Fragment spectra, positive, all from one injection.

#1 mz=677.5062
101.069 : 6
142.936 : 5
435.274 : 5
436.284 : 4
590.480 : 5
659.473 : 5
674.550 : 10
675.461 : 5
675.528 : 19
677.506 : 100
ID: The ion is C37H70N2NaO7+. A better scan would help confirm this. Retention time: 786 s.

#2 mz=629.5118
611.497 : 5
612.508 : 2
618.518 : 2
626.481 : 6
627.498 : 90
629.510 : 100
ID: Best ion formula, uncertain: C38H70NaO5+. Another ion of the same compound would help confirm this. Retention time: 788 s.

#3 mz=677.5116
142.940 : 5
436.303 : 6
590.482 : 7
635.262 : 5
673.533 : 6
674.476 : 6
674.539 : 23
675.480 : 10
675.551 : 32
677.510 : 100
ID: Best ion formula, uncertain: C42H70NaO5+. Another ion of the same compound would help confirm this. Retention time: 788 s.

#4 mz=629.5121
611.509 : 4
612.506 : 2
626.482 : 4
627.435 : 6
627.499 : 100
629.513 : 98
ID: Best ion formula, uncertain: C38H70NaO5+. Retention time: 791 s.

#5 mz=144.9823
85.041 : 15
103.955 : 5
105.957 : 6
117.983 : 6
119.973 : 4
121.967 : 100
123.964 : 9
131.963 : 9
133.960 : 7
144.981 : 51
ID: Likely inorganic or metal-containing ion. (p = 0.80). Retention time: 791 s.

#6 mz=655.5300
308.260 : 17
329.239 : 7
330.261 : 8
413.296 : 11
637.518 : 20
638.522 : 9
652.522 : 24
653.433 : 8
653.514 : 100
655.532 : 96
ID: Best ion formula, uncertain: C42H71O5+. A better scan would help confirm this. Retention time: 791 s.

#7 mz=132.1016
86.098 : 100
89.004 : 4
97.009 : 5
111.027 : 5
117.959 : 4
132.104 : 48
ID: The ion is C6H14NO2+. A better scan would help confirm this. Retention time: 792 s.

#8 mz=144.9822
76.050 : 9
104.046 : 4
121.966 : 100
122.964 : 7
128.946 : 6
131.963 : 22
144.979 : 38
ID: Likely inorganic or metal-containing ion. (p = 0.80). Retention time: 792 s.

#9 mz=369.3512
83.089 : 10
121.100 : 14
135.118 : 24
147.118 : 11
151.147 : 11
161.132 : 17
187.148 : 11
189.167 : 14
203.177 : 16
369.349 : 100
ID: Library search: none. No formula scored well. Small ions: 161.132 C12H17+, 147.118 C11H15+. Retention time: 792 s.

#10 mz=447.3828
85.104 : 8
107.085 : 8 C8H11+
135.080 : 9 C9H11O+
136.083 : 9
163.075 : 21 C10H11O2+
165.092 : 100 C10H13O2+
177.092 : 10 C11H13O2+
429.374 : 35 C29H49O2+ (loss of H2O)
445.240 : 15
447.382 : 42 precursor
ID: Likely formula C29H50O3 ([M+H]+, ion C29H51O3+). Likely class: Prenol lipids. (p = 0.79). Retention time: 793 s.
Possible structures for C29H50O3 [M+H]+ (probability): Cc1c(O)c(C)c2c(c1CO)OC(C)(CCCC(C)CCCC(C)CCCC(C)C)CC2 (19%) | Cc1c(C)c2c(c(C)c1O)CCC(C)(CCCC(C)CC(O)CC(C)CCCC(C)C)O2 (11%) | Tocopherylquinone, CC1=C(C)C(=O)C(CCC(C)(O)CCCC(C)CCCC(C)CCCC(C)C)=C(C)C1=O (10%) | Cc1c(C)c2c(c(C)c1O)CCC(C)(CCCC(C)CCCC(C)CCC(O)C(C)C)O2 (4%) | Cc1c(C)c2c(c(C)c1O)CCC(C)(CCCC(C)CCCC(C)CCCC(C)(C)O)O2 (3%) | something else (53%)

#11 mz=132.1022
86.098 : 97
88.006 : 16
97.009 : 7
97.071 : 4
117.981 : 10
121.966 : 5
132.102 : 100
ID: The ion is C6H14NO2+. A better scan would help confirm this. Retention time: 793 s.

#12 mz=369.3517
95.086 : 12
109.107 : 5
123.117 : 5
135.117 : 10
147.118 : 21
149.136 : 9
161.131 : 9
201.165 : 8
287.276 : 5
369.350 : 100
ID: The ion is C27H45+. Retention time: 794 s.

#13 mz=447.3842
135.082 : 28
136.088 : 5
139.078 : 9
163.077 : 26
164.078 : 7
165.091 : 49 C10H13O2+
429.375 : 29 C29H49O2+ (loss of H2O)
430.383 : 8 C29H50O2+•
445.367 : 7
447.384 : 100 precursor
ID: The ion is C29H51O3+. A better scan would help confirm this. (p = 0.97). Retention time: 795 s.
Possible structures for C29H50O3 [M+H]+ (probability): Tocopherylquinone, CC1=C(C)C(=O)C(CCC(C)(O)CCCC(C)CCCC(C)CCCC(C)C)=C(C)C1=O (29%) | Cc1c(O)c(C)c2c(c1CO)OC(C)(CCCC(C)CCCC(C)CCCC(C)C)CC2 (6%) | 13-hydroxy-alpha-tocopherol, Cc1c(C)c2c(c(C)c1O)CCC(C)(CCCC(C)CCCC(C)CCCC(C)CO)O2 (4%) | Cc1c(C)c2c(c(C)c1O)CCC(C)(CCCC(C)CC(O)CC(C)CCCC(C)C)O2 (4%) | Cc1c(C)c2c(c(C)c1O)CCC(C)(CCCC(C)CCCC(C)CCC(O)C(C)C)O2 (3%) | something else (54%)

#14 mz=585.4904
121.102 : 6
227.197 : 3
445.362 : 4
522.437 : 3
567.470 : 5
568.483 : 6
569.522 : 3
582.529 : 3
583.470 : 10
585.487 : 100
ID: The ion is C38H65O4+. A better scan would help confirm this. Retention time: 795 s.

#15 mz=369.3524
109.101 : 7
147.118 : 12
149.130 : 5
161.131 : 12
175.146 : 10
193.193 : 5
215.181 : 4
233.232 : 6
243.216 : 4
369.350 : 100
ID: Best ion formula, uncertain: C27H45+. Retention time: 795 s.

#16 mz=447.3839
135.082 : 20
163.074 : 24
165.091 : 49 C10H13O2+
176.087 : 6
181.087 : 12 C10H13O3+
205.123 : 6 C13H17O2+
401.379 : 9 C28H49O+ (loss of CH2O2)
429.374 : 34 C29H49O2+ (loss of H2O)
430.372 : 7
447.382 : 100 precursor
ID: Best ion formula, uncertain: C29H51O3+. Likely class: Prenol lipids. (p = 0.86). Retention time: 796 s.
Possible structures for C29H50O3 [M+H]+ (probability): Tocopherylquinone, CC1=C(C)C(=O)C(CCC(C)(O)CCCC(C)CCCC(C)CCCC(C)C)=C(C)C1=O (30%) | Cc1c(O)c(C)c2c(c1CO)OC(C)(CCCC(C)CCCC(C)CCCC(C)C)CC2 (9%) | Cc1c(C)c2c(c(C)c1O)CCC(C)(CCCC(C)CC(O)CC(C)CCCC(C)C)O2 (8%) | Cc1c(C)c2c(c(C)c1O)CCC(C)(CCCCCCCCCCCCCCCCO)O2 (6%) | 13-hydroxy-alpha-tocopherol, Cc1c(C)c2c(c(C)c1O)CCC(C)(CCCC(C)CCCC(C)CCCC(C)CO)O2 (5%) | something else (42%)

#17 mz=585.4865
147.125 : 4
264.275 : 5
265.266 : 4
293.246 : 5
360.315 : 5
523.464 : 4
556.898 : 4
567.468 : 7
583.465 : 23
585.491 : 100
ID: Best ion formula, uncertain: C38H65O4+. Retention time: 796 s.

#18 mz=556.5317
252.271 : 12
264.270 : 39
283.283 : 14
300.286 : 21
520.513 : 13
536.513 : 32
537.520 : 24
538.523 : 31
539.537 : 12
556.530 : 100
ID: The ion is C34H70NO4+. A better scan would help confirm this. Retention time: 796 s.

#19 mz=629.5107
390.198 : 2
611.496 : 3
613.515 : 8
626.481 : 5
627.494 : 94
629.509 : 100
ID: Best ion formula, uncertain: C38H70NaO5+. Retention time: 797 s.

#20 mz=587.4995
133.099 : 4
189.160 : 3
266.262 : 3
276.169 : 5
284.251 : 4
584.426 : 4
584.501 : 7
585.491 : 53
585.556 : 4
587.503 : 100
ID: Best ion formula, uncertain: C38H67O4+. A better scan would help confirm this. Retention time: 800 s.

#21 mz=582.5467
254.287 : 6
264.266 : 6
265.260 : 7
282.278 : 17 C18H36NO+
283.268 : 10
300.288 : 13
318.296 : 6
564.537 : 35 C36H70NO3+ (loss of H2O)
565.543 : 9
582.545 : 100 precursor
ID: Tentatively the lipid Cer 36:1;O3 (C36H71NO4, [M+H]+). (p = 0.58). Retention time: 802 s.

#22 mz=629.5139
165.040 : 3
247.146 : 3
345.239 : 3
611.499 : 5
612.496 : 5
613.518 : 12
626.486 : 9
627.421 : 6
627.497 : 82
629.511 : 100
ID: Best ion formula, uncertain: C38H70NaO5+. Retention time: 802 s.

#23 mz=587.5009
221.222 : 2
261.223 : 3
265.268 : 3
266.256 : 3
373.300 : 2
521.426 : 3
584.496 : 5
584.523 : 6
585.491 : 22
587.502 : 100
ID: Best ion formula, uncertain: C38H67O4+. A better scan would help confirm this. Retention time: 803 s.

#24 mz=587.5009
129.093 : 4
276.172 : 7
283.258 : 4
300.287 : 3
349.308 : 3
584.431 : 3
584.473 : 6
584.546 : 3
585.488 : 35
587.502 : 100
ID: Best ion formula, uncertain: C38H67O4+. A better scan would help confirm this. Retention time: 804 s.

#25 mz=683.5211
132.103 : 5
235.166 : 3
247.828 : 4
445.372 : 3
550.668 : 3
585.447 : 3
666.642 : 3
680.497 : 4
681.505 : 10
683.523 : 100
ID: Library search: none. No formula scored well. Small ions: 132.103 C6H14NO2+. Retention time: 804 s.

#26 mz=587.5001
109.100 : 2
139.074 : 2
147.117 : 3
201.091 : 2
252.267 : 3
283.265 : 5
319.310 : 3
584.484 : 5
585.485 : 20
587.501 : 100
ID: Best ion formula, uncertain: C38H67O4+. A better scan would help confirm this. Retention time: 805 s.

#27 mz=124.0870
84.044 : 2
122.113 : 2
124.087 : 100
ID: The ion is C6H10N3+. A better scan would help confirm this. Retention time: 806 s.

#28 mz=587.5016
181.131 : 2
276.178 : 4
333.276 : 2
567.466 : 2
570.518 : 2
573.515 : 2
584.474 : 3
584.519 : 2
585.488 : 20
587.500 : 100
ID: Best ion formula, uncertain: C36H68NaO4+. Another ion of the same compound would help confirm this. Retention time: 806 s.

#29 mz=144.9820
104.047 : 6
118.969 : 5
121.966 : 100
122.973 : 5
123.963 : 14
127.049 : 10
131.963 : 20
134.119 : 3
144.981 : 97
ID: Likely inorganic or metal-containing ion. (p = 0.80). Retention time: 806 s.

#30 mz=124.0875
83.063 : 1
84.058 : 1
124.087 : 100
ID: Best ion formula, uncertain: C6H10N3+. A better scan would help confirm this. Retention time: 807 s.

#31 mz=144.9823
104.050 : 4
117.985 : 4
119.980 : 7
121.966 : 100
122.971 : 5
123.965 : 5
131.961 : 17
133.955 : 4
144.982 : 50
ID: Likely inorganic or metal-containing ion. (p = 0.80). Retention time: 807 s.

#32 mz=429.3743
149.016 : 5
149.096 : 10 C10H13O+
165.091 : 50 C10H13O2+
177.092 : 8 C11H13O2+
191.107 : 6 C12H15O2+
207.139 : 5 C13H19O2+
427.248 : 8
427.303 : 16
427.338 : 12
429.371 : 100 precursor
ID: The ion is C29H49O2+. A better scan would help confirm this. (p = 0.94). Retention time: 809 s.

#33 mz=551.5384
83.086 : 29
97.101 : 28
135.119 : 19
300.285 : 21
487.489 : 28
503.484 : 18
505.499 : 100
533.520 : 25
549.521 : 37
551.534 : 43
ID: Best ion formula, uncertain: C36H71O3+. Retention time: 813 s.

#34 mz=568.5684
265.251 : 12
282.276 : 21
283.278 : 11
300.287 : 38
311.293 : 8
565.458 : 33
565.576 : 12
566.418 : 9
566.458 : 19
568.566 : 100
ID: The ion is C36H74NO3+. A better scan would help confirm this. Retention time: 815 s.

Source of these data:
Species: Mus musculus
Mass spectrometer: maXis
Preparation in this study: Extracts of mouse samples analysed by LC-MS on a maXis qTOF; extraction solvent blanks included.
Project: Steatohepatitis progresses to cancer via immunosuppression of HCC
Tags: HCC, NAFLD, NASH
